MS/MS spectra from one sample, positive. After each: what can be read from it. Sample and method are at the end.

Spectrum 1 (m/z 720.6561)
184.0737 | 120 [C9H12O4+•]; 337.2713 | 136 [C21H37O3+]; 341.3057 | 123 [C21H41O3+]
419.3482 | 152; 423.3832 | 159 [C27H51O3+]; 579.5315 | 290 [C37H71O4+]
605.5474 | 811 [C39H73O4+]; 685.6044 | 458; 703.6206 | 234 [C45H83O5+]
720.6502 | 999 [C45H86NO5+ precursor]
ID: Best ion formula, uncertain: C45H86NO5+. Elutes at 543 s.

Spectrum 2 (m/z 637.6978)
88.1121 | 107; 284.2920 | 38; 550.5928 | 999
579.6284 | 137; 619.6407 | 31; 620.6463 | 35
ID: Likely inorganic or metal-containing ion. Elutes at 545 s.

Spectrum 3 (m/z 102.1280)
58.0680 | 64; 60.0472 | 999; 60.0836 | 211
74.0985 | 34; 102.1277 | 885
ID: Best ion formula, uncertain: C6H16N+. Some main peaks are unassigned, so the spectrum may be mixed. Elutes at 546 s.

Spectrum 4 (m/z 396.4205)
272.2939 | 999 [C17H38NO+]; 379.2948 | 38; 396.4189 | 396 [C26H54NO+ precursor]
ID: Best ion formula, uncertain: C26H54NO+. A better scan would help confirm this. Elutes at 547 s.

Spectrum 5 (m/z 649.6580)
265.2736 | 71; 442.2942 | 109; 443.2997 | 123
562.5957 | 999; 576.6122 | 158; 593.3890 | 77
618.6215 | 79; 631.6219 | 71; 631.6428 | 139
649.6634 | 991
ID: Likely inorganic or metal-containing ion. Elutes at 547 s.

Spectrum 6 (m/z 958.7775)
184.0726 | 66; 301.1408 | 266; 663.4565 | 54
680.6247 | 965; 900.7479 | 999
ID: Best ion formula, uncertain: C56H105NNaO9+. This ion alone may not settle the call. Elutes at 556 s.

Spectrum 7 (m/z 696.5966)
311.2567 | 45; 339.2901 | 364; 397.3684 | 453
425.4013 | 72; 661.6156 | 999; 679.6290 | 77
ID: Best ion formula, uncertain: C45H78NO4+. A better scan would help confirm this. Elutes at 558 s.

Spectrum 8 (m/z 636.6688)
268.2998 | 188 [C18H38N+]; 286.3097 | 35 [C18H40NO+]; 368.3875 | 79 [C24H50NO+]
549.5827 | 33; 618.6567 | 273 [C42H84NO+]; 619.6425 | 13
636.6680 | 999 [C42H86NO2+ precursor]
ID: Tentatively N-[(2S,3R)-3-hydroxyoctadecan-2-yl]tetracosanamide, CCCCCCCCCCCCCCCCCCCCCCCC(=O)NC(C)C(O)CCCCCCCCCCCCCCC or a related isomer (C42H85NO2, [M+H]+). Elutes at 560 s.
Ranked candidates for C42H85NO2 [M+H]+: N-[(2S,3R)-3-hydroxyoctadecan-2-yl]tetracosanamide, CCCCCCCCCCCCCCCCCCCCCCCC(=O)NC(C)C(O)CCCCCCCCCCCCCCC, p=0.53 | N-(1-hydroxyoctadecan-2-yl)tetracosanamide, CCCCCCCCCCCCCCCCCCCCCCCC(=O)NC(CO)CCCCCCCCCCCCCCCC, p=0.05 | something else, p=0.42

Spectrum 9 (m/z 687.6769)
303.3043 | 21 [C22H39+]; 321.3147 | 45 [C22H41O+]; 338.3426 | 296 [C22H44NO+]
350.3427 | 155 [C23H44NO+]; 687.6793 | 999 [C45H87N2O2+ precursor]
ID: Best ion formula, uncertain: C45H87N2O2+. Elutes at 562 s.

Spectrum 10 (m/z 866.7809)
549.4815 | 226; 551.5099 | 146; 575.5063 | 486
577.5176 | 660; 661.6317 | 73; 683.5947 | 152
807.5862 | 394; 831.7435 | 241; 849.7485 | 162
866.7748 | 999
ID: Ion formula C53H104NO7+; adduct and structure open. A better scan would help confirm this. Elutes at 563 s.

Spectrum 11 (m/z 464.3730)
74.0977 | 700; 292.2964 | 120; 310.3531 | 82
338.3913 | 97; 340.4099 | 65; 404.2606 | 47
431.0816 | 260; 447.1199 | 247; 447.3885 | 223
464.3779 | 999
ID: Best ion formula, uncertain: C28H50NO4+. A better scan would help confirm this. Elutes at 565 s.

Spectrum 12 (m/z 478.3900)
88.1128 | 999 [C5H14N+]; 478.3895 | 923 [C29H52NO4+ precursor]
ID: Best ion formula, uncertain: C29H52NO4+. Elutes at 565 s.

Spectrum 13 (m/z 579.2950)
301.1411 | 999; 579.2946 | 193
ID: Ion formula C32H44NaO8+; adduct and structure open. A better scan would help confirm this. Elutes at 568 s.

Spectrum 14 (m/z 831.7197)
59.0632 | 40; 184.0732 | 18 [C9H12O4+•]; 440.4853 | 87
441.4878 | 101; 480.5507 | 20 [C33H70N+]; 669.6612 | 15
689.6472 | 15; 690.6494 | 178; 730.6470 | 33 [C50H84NO2+]
831.7146 | 999 [C51H95N2O6+ precursor]
ID: Best ion formula, uncertain: C51H95N2O6+. This ion alone may not settle the call. Elutes at 577 s.

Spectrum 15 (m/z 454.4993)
282.3153 | 161 [C19H40N+]; 283.3233 | 30; 284.3315 | 93 [C19H42N+]
300.3262 | 222 [C19H42NO+]; 410.4773 | 11; 413.2689 | 24
454.4989 | 999 [C30H64NO+ precursor]
ID: Ion C30H64NO+, likely [M]+ of C30H64NO; structure open. Elutes at 577 s.

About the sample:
Source: Mus musculus
Study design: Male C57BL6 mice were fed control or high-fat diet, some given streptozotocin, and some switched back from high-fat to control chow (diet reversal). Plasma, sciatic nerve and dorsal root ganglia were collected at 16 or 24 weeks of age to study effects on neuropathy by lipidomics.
Sample: material: dorsal root ganglia; treatment: high-fat diet plus streptozotocin, diet reversed to control; time: 24 weeks of age; strain: C57BL/6
Data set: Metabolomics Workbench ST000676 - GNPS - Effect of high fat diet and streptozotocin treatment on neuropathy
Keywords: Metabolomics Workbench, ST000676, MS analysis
